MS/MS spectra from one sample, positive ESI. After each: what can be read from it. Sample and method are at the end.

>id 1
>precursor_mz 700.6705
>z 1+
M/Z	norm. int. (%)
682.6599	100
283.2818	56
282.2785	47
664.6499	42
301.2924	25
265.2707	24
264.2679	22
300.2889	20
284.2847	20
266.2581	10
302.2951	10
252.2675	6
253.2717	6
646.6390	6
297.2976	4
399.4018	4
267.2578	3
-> The ion is C43H88NO5+. What was isolated is the M+2 isotope of that ion. Observed at 1520 s.

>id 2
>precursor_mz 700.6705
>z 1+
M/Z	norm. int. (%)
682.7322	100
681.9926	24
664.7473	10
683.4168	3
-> The ion is C43H88NO5+. What was isolated is the M+2 isotope of that ion. Observed at 1520 s.

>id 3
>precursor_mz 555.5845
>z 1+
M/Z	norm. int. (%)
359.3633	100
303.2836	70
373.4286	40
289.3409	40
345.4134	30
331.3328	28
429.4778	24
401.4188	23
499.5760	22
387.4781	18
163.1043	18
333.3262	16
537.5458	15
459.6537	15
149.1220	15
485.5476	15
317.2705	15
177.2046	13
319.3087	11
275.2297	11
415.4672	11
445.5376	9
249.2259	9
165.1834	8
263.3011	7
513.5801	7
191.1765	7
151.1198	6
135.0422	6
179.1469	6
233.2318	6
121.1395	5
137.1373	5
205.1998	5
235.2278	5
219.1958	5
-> The ion is C40H75+. A better scan would help confirm this. Much of the strong signal is not assigned to this ion. Observed at 1513 s.

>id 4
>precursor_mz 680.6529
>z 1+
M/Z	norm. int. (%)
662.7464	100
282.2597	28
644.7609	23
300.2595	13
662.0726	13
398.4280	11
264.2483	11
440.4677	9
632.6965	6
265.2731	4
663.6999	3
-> The ion is C43H86NO4+. A better scan would help confirm this. Much of the strong signal is not assigned to this ion. Observed at 1518 s.

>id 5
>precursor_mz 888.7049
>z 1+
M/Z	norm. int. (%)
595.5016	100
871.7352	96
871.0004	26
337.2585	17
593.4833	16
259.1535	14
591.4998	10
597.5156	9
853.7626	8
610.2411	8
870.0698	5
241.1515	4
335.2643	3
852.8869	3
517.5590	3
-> Best ion formula, uncertain: C57H94NO6+. Observed at 1507 s.

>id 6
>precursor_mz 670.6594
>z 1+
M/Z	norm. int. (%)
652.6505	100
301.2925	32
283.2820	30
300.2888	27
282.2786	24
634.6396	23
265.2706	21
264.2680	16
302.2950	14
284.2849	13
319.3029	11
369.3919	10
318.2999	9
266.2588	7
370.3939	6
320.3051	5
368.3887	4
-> Best ion formula, uncertain: C42H86NO4+. What was isolated is the M+2 isotope of that ion. Observed at 1514 s.

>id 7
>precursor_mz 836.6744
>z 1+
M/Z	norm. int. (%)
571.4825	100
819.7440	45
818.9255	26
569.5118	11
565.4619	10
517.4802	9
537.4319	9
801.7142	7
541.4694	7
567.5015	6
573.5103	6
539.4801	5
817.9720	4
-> The ion is C53H90NO6+. A better scan would help confirm this. Observed at 1522 s.

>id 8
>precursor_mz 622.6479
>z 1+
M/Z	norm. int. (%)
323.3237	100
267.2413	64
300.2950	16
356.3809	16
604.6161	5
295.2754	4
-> Best ion formula, uncertain: C41H84NO2+. A better scan would help confirm this. Much of the strong signal is not assigned to this ion. Observed at 1514 s.

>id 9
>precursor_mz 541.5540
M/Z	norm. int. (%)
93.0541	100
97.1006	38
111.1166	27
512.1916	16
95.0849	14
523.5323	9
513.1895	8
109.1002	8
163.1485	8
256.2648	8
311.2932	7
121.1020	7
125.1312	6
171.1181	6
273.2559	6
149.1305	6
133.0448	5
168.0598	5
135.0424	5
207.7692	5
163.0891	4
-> Ranked ion formulas (unconfirmed): C35H73O3+ (score 0.78, explains 49%). Top candidate: [M+H]+ of C35H72O3. Under C35H73O3+: assigned ions: 163.1485 C12H19+, 125.1312 C9H17+, 111.1166 C8H15+, 109.1002 C8H13+, 97.1006 C7H13+, 95.0849 C7H11+, 93.0541 C3H9O3+. Observed at 1516 s.

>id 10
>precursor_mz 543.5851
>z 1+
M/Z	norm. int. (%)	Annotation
97.1006	100	C7H13+
111.1164	83	C8H15+
95.0850	76	C7H11+
109.1008	72	C8H13+
123.1165	65	C9H15+
543.5864	58	C39H75+ precursor
125.1321	26	C9H17+
137.1322	25	C10H17+
319.3355	15	C23H43+
151.1478	13	C11H19+
165.1633	7	C12H21+
263.2726	7	C19H35+
179.1787	4	C13H23+
333.3501	4	C24H45+
347.3660	4
139.1477	3
249.2560	3
291.3044	3
-> Best ion formula, uncertain: C39H75+. Confidence 0.82. Observed at 1510 s.

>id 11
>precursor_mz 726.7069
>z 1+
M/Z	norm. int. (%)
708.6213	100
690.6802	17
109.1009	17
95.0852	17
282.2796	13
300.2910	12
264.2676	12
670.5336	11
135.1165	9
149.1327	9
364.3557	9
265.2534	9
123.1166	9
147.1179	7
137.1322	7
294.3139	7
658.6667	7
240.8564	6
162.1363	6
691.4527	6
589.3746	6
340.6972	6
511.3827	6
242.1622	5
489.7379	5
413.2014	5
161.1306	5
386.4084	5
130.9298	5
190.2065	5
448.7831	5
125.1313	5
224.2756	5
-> By mass alone: 149.1327 C11H17+, 137.1322 C10H17+, 135.1165 C10H15+, 123.1166 C9H15+, 109.1009 C8H13+, 95.0852 C7H11+. Observed at 1509 s.

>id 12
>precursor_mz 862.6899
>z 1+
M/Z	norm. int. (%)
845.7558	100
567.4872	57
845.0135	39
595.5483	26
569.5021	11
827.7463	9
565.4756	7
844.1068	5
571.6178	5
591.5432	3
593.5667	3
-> Best ion formula, uncertain: C55H92NO6+. Much of the strong signal is not assigned to this ion. Observed at 1509 s.

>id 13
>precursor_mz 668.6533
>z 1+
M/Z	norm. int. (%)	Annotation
650.6431	100	C42H84NO3+ (H2O lost)
300.2890	59	C18H38NO2+
282.2785	57	C18H36NO+
264.2679	38	C18H34N+
318.2994	24	C18H40NO3+
632.6332	20	C42H82NO2+ (2 H2O lost)
368.3880	17	C24H50NO+
265.2520	13	C18H33O+
668.6487	5	C42H86NO4+ precursor
252.2684	4	C17H34N+
95.0850	3
-> Likely the lipid Cer 42:0;O3 (C42H85NO4, [M+H]+). Confidence 0.72. Observed at 1513 s.

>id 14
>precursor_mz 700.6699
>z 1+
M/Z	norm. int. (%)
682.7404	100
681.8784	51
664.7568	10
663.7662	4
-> The ion is C43H88NO5+. What was isolated is the M+2 isotope of that ion. Observed at 1510 s.

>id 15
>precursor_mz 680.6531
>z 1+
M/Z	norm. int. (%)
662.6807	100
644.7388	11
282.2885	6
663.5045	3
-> Best ion formula, uncertain: C43H86NO4+. Much of the strong signal is not assigned to this ion. Observed at 1508 s.

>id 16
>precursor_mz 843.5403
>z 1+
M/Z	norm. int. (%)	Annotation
565.2433	100	C33H33N4O5+
503.2432	74	C32H31N4O2+
521.2538	18	C32H33N4O3+
-> Best ion formula, uncertain: C53H71N4O5+. Confidence 0.54. Observed at 1521 s.

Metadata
Source given for the study: soil microbial community
Instrument: LTQ Orbitrap Velos Pro
Preparation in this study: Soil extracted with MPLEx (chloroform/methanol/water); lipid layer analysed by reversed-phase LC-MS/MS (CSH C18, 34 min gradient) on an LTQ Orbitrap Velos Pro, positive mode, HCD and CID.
Sample: material: arid grassland soil; time: 10 min after wet-up; method: LC-MS/MS positive mode, reversed-phase lipidomics; treatment: rewetting with water to 19% gravimetric water
Title: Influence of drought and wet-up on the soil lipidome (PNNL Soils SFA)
